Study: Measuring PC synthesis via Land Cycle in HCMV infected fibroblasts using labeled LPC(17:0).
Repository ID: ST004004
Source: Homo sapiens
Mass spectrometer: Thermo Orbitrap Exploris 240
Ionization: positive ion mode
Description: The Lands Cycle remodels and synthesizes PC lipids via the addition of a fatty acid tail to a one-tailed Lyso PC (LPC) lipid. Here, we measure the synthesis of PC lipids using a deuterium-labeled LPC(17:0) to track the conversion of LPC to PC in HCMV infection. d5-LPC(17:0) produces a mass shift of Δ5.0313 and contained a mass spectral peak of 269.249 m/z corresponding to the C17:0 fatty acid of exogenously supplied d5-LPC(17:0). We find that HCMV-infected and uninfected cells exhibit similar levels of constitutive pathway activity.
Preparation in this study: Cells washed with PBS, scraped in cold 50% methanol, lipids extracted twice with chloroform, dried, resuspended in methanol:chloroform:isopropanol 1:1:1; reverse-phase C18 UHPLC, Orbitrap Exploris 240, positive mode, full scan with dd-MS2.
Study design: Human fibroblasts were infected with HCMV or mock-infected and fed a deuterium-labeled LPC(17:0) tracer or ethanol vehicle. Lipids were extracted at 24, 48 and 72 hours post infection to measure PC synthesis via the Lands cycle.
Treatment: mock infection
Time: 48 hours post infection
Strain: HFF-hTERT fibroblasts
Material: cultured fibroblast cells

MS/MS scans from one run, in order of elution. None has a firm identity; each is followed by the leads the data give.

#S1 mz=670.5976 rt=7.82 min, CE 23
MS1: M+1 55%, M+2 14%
80.0567 = 9%, 92.9065 = 9%, 102.1277 = 100% (C6H16N+)
164.0620 = 9%, 199.1087 = 9%, 228.9628 = 27%
476.8573 = 8%
Call: Best ion formula, uncertain: C40H80NO6+. This scan alone may not settle the call.

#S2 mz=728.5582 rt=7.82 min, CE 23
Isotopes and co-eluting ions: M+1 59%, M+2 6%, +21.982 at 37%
339.2891 = 100% (C21H39O3+), 390.2764 = 27% (C20H41NO4P+), 587.5396 = 3%
Call: A weak lead: PE O-36:3, C41H78NO7P, [M+H]+.

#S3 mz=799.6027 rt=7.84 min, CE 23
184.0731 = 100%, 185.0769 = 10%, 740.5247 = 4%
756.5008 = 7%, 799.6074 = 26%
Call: Best ion formula, uncertain: C45H85NO8P+.

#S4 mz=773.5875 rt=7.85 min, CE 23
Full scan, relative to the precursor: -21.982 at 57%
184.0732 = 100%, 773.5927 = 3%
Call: Best ion formula, uncertain: C43H83NO8P+.

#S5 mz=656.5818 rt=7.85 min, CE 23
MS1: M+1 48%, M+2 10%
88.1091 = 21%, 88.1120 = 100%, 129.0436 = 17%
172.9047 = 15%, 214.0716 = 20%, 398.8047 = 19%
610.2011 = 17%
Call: Best ion formula, uncertain: C39H78NO6+. This scan alone may not settle the call.

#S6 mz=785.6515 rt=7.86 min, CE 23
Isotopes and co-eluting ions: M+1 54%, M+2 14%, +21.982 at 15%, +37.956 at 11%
184.0731 = 100% (C5H15NO4P+)
Call: Probably SM 40:2;O2, C45H89N2O6P, as [M+H]+. This scan alone may not settle the call.

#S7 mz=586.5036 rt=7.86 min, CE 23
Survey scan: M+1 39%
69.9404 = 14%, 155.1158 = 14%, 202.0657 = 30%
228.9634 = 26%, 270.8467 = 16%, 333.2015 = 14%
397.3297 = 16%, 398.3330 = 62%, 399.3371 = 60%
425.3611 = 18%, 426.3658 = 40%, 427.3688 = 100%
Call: Best ion formula, uncertain: C34H68NO6+.

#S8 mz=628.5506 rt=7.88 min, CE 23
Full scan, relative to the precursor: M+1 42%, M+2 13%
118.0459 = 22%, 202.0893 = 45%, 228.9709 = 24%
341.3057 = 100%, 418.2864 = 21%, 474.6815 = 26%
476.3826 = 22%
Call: Best ion formula, uncertain: C37H74NO6+.

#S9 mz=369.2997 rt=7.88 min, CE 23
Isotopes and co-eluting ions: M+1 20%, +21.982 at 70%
57.0699 = 12% (C4H9+), 67.0542 = 1% (C5H7+), 71.0855 = 1% (C5H11+)
81.0699 = 8% (C6H9+), 99.0804 = 4% (C6H11O+), 109.1012 = 3% (C8H13+)
127.1117 = 24% (C8H15O+), 145.1222 = 1% (C8H17O2+), 155.1431 = 1% (C10H19O+)
225.1851 = 1% (C14H25O2+), 369.2997 = 100% (C22H41O4+ precursor)
Call: Best ion formula, uncertain: C22H41O4+.

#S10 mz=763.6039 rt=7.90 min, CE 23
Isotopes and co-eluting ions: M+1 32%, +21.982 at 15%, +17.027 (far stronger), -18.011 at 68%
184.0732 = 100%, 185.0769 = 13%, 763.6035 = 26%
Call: Probably PC 34:0, C42H84NO8P, as [M+H]+. The selected precursor is its M+1 isotope peak.

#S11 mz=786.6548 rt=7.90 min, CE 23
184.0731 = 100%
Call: Probably SM 40:2;O2, C45H89N2O6P, as [M+H]+. The selected precursor is its M+1 isotope peak. The spectrum may be mixed.

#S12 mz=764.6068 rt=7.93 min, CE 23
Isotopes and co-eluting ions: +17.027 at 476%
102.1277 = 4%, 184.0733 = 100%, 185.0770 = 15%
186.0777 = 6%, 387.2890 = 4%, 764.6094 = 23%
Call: A weak lead: PC 34:0, C42H84NO8P, [M+H]+. The selected precursor is its M+2 isotope peak.

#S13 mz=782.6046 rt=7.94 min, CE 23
86.0965 = 3%, 184.0732 = 100% (C5H15NO4P+), 185.0768 = 14%
186.0777 = 11%, 599.5002 = 10%, 723.4901 = 17%
Call: Best ion formula, uncertain: C45H85NO7P+. The spectrum may be mixed.

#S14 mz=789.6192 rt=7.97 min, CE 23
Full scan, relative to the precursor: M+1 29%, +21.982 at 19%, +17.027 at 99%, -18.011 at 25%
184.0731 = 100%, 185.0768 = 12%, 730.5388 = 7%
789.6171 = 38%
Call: Probably PC 36:1, C44H86NO8P, as [M+H]+. The selected precursor is its M+1 isotope peak.

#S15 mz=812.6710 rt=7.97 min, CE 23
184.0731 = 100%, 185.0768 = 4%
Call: Probably SM 42:3;O2, C47H91N2O6P, as [M+H]+. The selected precursor is its M+1 isotope peak. The spectrum may be mixed.

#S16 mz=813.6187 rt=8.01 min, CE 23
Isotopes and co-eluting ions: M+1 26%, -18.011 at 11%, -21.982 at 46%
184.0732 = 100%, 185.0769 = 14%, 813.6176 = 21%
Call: Lipid PC 38:3 (C46H86NO8P, [M+H]+); chains and positions are not fixed. The selected precursor is its M+1 isotope peak.

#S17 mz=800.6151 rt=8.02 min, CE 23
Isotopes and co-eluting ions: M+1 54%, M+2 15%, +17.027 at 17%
184.0732 = 100% (C5H15NO4P+), 800.6156 = 24% (C45H87NO8P+ precursor)
Call: Likely formula C45H86NO8P ([M+H]+, ion C45H87NO8P+). Likely class: Glycerophospholipids. This scan alone may not settle the call.

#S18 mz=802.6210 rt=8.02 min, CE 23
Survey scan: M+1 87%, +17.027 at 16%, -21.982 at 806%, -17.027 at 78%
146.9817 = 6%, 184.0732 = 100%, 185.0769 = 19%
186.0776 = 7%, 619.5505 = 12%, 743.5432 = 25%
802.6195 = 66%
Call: Best ion formula, uncertain: C45H87NO8P+.

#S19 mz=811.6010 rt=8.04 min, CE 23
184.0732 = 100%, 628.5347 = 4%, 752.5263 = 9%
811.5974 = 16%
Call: Probably PC 38:4, C46H84NO8P, as [M+H]+. The selected precursor is its M+1 isotope peak. The spectrum may be mixed.

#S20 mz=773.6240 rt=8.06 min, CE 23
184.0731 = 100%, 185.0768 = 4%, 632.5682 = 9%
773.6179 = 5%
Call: Lipid PC O-36:2 (C44H86NO7P, [M+H]+); chains and positions are not fixed. The selected precursor is its M+1 isotope peak. The spectrum may be mixed.

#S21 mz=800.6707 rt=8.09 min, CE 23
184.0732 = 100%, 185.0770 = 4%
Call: Probably SM 41:2;O2, C46H91N2O6P, as [M+H]+. The selected precursor is its M+1 isotope peak. The spectrum may be mixed.

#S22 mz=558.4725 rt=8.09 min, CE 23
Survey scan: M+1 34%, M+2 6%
80.0045 = 22%, 89.0596 = 26%, 133.0860 = 30%
179.1524 = 21%, 194.7681 = 19%, 228.9632 = 34%
315.2789 = 20%, 344.2019 = 18%, 369.2987 = 47% (C22H41O4+)
397.3305 = 100% (C24H45O4+)
Call: Best ion formula, uncertain: C32H64NO6+.

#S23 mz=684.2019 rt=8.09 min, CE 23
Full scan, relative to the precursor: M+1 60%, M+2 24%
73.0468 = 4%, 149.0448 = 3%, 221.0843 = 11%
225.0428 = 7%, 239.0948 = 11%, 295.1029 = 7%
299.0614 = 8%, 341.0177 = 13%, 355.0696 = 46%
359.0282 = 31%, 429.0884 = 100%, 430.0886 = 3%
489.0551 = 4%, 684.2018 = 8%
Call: Reads as siloxane background ion.

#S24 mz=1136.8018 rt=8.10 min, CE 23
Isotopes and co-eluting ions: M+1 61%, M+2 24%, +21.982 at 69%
264.2683 = 35% (C18H34N+), 282.2791 = 4%, 602.6229 = 4%
614.6224 = 23%, 632.6328 = 100% (C42H82NO2+), 794.6848 = 8% (C48H92NO7+)
956.7382 = 13% (C54H102NO12+), 1118.7913 = 20% (C60H112NO17+ (loss of H2O))
Call: Likely formula C60H113NO18 ([M+H]+, ion C60H114NO18+). Likely class: Sphingolipids.
Candidates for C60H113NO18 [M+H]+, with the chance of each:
  CCCCCCCCCCCCCC=CC(O)C(COC1OC(CO)C(OC2OC(CO)C(OC3OC(CO)C(O)C(O)C3O)C(O)C2O)C(O)C1O)NC(=O)CCCCCCCCCCCCCCCCCCCCCCC: 0.22
  CCCCCCCCCCCCCC=CC(O)C(COC1OC(CO)C(O)C(OC2OC(CO)C(O)C(O)C2O)C1OC1OC(CO)C(O)C(O)C1O)NC(=O)CCCCCCCCCCCCCCCCCCCCCCC: 0.11
  CCCCCCCCCCCCCC=CC(O)C(COC1OC(COC2OC(CO)C(OC3OC(CO)C(O)C(O)C3O)C(O)C2O)C(O)C(O)C1O)NC(=O)CCCCCCCCCCCCCCCCCCCCCCC: 0.09
  iGb3Cer d18:1/24:0, CCCCCCCCCCCCCC=CC(O)C(COC1OC(CO)C(OC2OC(CO)C(O)C(OC3OC(CO)C(O)C(O)C3O)C2O)C(O)C1O)NC(=O)CCCCCCCCCCCCCCCCCCCCCCC: 0.08
  none of these: 0.50

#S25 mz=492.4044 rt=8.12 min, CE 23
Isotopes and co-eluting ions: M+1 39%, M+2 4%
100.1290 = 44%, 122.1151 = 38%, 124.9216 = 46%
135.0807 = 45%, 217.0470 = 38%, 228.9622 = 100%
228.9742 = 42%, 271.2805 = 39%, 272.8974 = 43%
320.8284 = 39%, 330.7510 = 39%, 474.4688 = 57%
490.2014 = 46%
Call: Best ion formula, uncertain: C30H54NO4+. This scan alone may not settle the call. Some main peaks are unassigned, so the spectrum may be mixed.

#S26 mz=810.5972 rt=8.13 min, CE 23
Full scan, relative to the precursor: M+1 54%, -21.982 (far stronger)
86.0964 = 6% (C5H12N+), 146.9818 = 11% (C2H5NaO4P+), 184.0733 = 18%
605.5497 = 7%, 627.5311 = 35% (C39H72NaO4+), 669.5812 = 3%
751.5220 = 67% (C41H77NaO8P+ (loss of C3H9N)), 810.5963 = 100% (C44H86NNaO8P+ precursor)
Call: Probably PC 36:1, C44H86NO8P, as [M+Na]+. Another ion of the same compound would help confirm this.

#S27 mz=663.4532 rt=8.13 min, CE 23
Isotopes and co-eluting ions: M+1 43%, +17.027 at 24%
495.2655 = 23% (C30H40O4P+), 551.3278 = 82% (C34H48O4P+), 607.3902 = 100% (C38H56O4P+ (loss of C4H8))
608.3938 = 3%, 663.4526 = 38% (C42H64O4P+ precursor)
Call: [M+H]+ of C42H63O4P, probably Tris(2,4-di-tert-butylphenyl)phosphate, CC(C)(C)c1ccc(OP(=O)(Oc2ccc(C(C)(C)C)cc2C(C)(C)C)Oc2ccc(C(C)(C)C)cc2C(C)(C)C)c(C(C)(C)C)c1.
Candidates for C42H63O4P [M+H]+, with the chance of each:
  Tris(2,4-di-tert-butylphenyl)phosphate, CC(C)(C)c1ccc(OP(=O)(Oc2ccc(C(C)(C)C)cc2C(C)(C)C)Oc2ccc(C(C)(C)C)cc2C(C)(C)C)c(C(C)(C)C)c1: 0.78
  none of these: 0.22

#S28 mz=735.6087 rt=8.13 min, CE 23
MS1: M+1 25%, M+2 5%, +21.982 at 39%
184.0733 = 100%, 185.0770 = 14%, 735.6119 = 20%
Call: Probably PC O-33:0, C41H84NO7P, as [M+H]+. The selected precursor is its M+1 isotope peak.

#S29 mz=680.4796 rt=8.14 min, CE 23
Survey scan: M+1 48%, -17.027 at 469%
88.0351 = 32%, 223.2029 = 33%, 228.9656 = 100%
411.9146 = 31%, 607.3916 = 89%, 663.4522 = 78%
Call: Best ion formula, uncertain: C42H67NO4P+. Some main peaks are unassigned, so the spectrum may be mixed.
